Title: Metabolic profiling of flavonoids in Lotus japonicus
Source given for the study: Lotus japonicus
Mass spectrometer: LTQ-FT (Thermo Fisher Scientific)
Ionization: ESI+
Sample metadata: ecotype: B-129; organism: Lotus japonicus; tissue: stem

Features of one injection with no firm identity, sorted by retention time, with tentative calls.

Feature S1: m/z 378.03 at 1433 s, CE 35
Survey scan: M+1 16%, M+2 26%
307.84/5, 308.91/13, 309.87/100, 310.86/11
Tentative composition C15H17Cl3N3O2+. What was isolated is the M+2 isotope of that ion.

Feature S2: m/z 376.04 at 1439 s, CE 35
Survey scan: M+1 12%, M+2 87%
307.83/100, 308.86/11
Tentative composition C15H17Cl3N3O2+. This scan alone may not settle the call.

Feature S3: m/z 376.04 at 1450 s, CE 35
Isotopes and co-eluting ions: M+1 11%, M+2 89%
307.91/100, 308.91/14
Tentative composition C15H17Cl3N3O2+. This scan alone may not settle the call.
